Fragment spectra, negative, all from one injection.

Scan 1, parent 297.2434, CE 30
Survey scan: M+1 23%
68.0730;22 232.1182;24 253.2537;79(C17H33O- (loss of CO2)) 297.2433;1000(C18H33O3- precursor)
ID: Likely formula C18H34O3 ([M-H]-, ion C18H33O3-). Eluted at 236 s.
Candidates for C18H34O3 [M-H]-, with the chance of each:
- 0.09 10-Oxooctadecanoic acid, CCCCCCCCC(=O)CCCCCCCCC(=O)O
- 0.04 3-oxooctadecanoic acid, CCCCCCCCCCCCCCCC(=O)CC(=O)O
- 0.04 4-Oxooctadecanoic acid, CCCCCCCCCCCCCCC(=O)CCC(=O)O
- 0.83 not listed

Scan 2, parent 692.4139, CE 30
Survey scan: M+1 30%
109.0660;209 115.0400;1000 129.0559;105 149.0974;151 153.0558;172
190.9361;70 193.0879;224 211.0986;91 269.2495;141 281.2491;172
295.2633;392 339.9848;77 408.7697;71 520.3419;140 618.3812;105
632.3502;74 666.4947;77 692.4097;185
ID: Formula: undetermined. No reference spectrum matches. Eluted at 236 s.

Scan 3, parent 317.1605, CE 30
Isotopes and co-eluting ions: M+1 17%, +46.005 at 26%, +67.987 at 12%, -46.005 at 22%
54.9308;177 57.0347;326(C3H5O-) 59.0138;1000(C2H3O2-) 61.9271;195 62.0940;191
87.0090;479(C3H3O3-) 99.0454;697(C5H7O2-) 109.1137;179 127.0774;224(C7H11O2-) 172.9586;232
317.1602;431(C15H25O7- precursor)
ID: Tentative composition C15H25O7-. Eluted at 236 s.

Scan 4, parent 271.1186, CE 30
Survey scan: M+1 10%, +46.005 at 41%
59.0140;441(C2H3O2-) 87.0086;438(C3H3O3-) 91.8664;246 241.9397;285 256.1560;259
271.1199;1000(C13H19O6- precursor)
ID: Tentative composition C13H19O6-. Eluted at 236 s.

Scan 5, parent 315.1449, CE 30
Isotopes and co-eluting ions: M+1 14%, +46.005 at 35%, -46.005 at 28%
59.0138;1000(C2H3O2-) 84.1161;138 87.0088;314(C3H3O3-) 91.0221;309 255.2332;333
297.1635;126 315.1458;351(C15H23O7- precursor)
ID: Tentative composition C15H23O7-. This scan alone may not settle the call. Eluted at 236 s.

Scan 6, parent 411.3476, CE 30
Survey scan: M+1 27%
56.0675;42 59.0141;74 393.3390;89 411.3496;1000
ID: Composition C25H47O4-; not identified further. Eluted at 236 s.

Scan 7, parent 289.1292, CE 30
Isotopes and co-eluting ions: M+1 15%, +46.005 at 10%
57.0343;102(C3H5O-) 59.0138;1000(C2H3O2-) 87.0085;99(C3H3O3-) 113.0614;113(C6H9O2-) 289.1292;125(C13H21O7- precursor)
ID: Tentative composition C13H21O7-. Eluted at 236 s.

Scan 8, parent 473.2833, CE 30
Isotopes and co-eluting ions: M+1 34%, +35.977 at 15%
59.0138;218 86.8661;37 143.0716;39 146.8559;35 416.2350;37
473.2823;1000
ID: Formula: undetermined. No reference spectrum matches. Eluted at 236 s.

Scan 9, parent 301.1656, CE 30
57.0342;240(C3H5O-) 59.0139;1000(C2H3O2-) 59.9979;238 68.8803;228 101.9206;239
227.0028;228 284.1303;265 301.1685;399(C15H25O6- precursor)
ID: Tentative composition C15H25O6-. The spectrum may be mixed. Eluted at 236 s.

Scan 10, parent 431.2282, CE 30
59.0138;1000(C2H3O2-) 87.0091;209(C3H3O3-) 121.0662;532(C8H9O-) 143.0714;350(C7H11O3-) 184.1666;215
414.3833;213
ID: Tentative composition C21H35O9-. The spectrum may be mixed. Eluted at 236 s.

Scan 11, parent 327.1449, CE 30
59.0140;1000(C2H3O2-) 71.0133;341(C3H3O2-) 87.0090;317(C3H3O3-) 171.9989;310 309.2441;589
ID: Tentative composition C16H23O7-. The spectrum may be mixed. Eluted at 236 s.

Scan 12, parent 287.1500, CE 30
57.0348;65(C3H5O-) 59.0138;1000(C2H3O2-) 87.0091;74(C3H3O3-) 185.9630;62 203.9736;80
227.9732;95
ID: Tentative composition C14H23O6-. The spectrum may be mixed. Eluted at 236 s.

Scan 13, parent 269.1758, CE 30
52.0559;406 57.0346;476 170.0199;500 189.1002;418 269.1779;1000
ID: Tentative composition C15H25O4-. The spectrum may be mixed. Eluted at 237 s.

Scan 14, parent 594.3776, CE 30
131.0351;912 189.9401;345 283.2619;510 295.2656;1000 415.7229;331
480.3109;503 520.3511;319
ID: Composition C29H57NO9P-; not identified further. This scan alone may not settle the call. The spectrum may be mixed. Eluted at 237 s.

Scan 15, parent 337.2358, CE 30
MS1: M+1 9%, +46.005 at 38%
59.0141;163(C2H3O2-) 214.9919;80 255.2327;1000(C16H31O2- (loss of C2H3NaO2)) 293.2779;77
ID: Tentative composition C18H34NaO4-. Another ion of the same compound would help confirm this. Eluted at 237 s.

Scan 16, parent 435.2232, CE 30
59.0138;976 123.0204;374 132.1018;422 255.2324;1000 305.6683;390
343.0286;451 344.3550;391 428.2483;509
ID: Composition C20H35O10-; not identified further. This scan alone may not settle the call. The spectrum may be mixed. Eluted at 237 s.

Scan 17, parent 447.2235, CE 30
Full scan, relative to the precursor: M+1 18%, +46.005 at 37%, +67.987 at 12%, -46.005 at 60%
59.0140;1000(C2H3O2-) 87.0092;379(C3H3O3-) 99.0456;310(C5H7O2-) 290.8340;285
ID: Tentative composition C21H35O10-. Eluted at 237 s.

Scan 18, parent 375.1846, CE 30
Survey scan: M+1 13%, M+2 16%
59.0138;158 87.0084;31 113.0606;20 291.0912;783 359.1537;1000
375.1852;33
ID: Tentative formulas, best first: C18H31O6S-, score 0.43. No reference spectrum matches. Eluted at 237 s.

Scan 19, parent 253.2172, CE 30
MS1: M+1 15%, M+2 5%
145.8974;17 209.1545;104(C13H21O2- (loss of C3H8)) 253.2171;1000(C16H29O2- precursor)
ID: Likely formula C16H30O2 ([M-H]-, ion C16H29O2-). This scan alone may not settle the call. Eluted at 237 s.

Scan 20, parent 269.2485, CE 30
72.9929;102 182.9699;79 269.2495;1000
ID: Composition C17H33O2-; not identified further. This scan alone may not settle the call. The spectrum may be mixed. Eluted at 237 s.

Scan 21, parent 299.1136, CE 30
59.0139;1000(C2H3O2-) 87.0090;186(C3H3O3-) 217.0025;403 299.1138;289(C14H19O7- precursor)
ID: Tentative composition C14H19O7-. The spectrum may be mixed. Eluted at 238 s.

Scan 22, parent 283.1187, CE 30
57.0346;1000(C3H5O-) 83.0502;888(C5H7O-) 88.9688;591 168.1522;573 201.0249;674
283.1200;680(C14H19O6- precursor)
ID: Composition C14H19O6-; not identified further. This scan alone may not settle the call. The spectrum may be mixed. Eluted at 238 s.

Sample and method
Species: Caenorhabditis elegans
Acquired on: Thermo Orbitrap ID-X Tribrid
Run details: genotype: osm-8(dr170) mutant; method: negative mode lipidomics, C18; medium: NGM plates with OP50, 51 mM NaCl; material: whole worms (day 1 adults); time: day 1 adult; chromatography: Reversed phase; Thermo Accucore Vanquish C18+ UHPLC (100 x 2.1mm, 1.5um)
Data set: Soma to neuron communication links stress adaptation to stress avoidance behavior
